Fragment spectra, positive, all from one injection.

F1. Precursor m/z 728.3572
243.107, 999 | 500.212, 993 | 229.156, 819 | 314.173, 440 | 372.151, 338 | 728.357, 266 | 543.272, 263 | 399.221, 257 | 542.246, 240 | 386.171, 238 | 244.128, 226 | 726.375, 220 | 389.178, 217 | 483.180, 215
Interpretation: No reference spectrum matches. No confident formula. Elutes at 177 s.

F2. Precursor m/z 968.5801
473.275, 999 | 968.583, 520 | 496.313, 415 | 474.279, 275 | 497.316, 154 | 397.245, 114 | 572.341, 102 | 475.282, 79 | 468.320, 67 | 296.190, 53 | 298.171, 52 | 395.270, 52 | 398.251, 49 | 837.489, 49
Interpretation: Ion C49H78N9O11+, likely [M+H]+ of C49H77N9O11; structure open. Class: Polypeptides. Elutes at 276 s.
Structure candidates for C49H77N9O11 [M+H]+, most likely first: CC(C)CC(NC(=O)C(Cc1ccccc1)NC(=O)C1CCCN1C(=O)C1CCCN1C(=O)C(NC(=O)C(NC(=O)C(NC(=O)C1CCCN1C(=O)C(N)C(C)O)C(C)C)C(C)C)C(C)C)C(=O)O: 38%; something else: 62%

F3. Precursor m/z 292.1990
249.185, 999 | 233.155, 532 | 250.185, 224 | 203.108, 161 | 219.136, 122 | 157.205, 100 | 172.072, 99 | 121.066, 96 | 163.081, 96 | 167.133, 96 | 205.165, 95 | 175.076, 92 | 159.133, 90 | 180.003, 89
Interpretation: Best ion formula, uncertain: C18H27O3+. The selected precursor is its M+1 isotope peak. Elutes at 401 s.

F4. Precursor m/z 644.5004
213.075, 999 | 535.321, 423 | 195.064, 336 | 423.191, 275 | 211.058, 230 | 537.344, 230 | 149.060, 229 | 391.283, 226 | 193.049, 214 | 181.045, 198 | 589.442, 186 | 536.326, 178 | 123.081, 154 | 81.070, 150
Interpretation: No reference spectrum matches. No confident formula. Fragments with one fitting formula: 123.081 C8H11O+, 81.070 C6H9+. Elutes at 672 s.

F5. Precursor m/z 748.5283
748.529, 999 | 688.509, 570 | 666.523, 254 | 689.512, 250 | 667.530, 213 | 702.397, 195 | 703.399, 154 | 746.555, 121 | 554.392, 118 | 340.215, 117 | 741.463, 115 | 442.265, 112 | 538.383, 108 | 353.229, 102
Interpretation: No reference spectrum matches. Formula candidates: C43H75NO7P+ 0.26. Precursor loses C2H4O2 to 688.509. Elutes at 693 s.

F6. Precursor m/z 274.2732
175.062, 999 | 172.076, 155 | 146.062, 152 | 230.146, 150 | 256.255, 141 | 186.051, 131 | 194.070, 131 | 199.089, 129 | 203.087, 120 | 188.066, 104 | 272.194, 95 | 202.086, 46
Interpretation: Best ion formula, uncertain: C16H36NO2+. This scan alone may not settle the call. Some main peaks are unassigned, so the spectrum may be mixed. Elutes at 738 s.

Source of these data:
Organism: Pseudomonas aeruginosa
Instrument: maXis
Preparation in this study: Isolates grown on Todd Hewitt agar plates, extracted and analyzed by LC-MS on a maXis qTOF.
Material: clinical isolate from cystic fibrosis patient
Medium: Todd Hewitt agar
Title: CF Strains Todd Hewitt Agar
Accession: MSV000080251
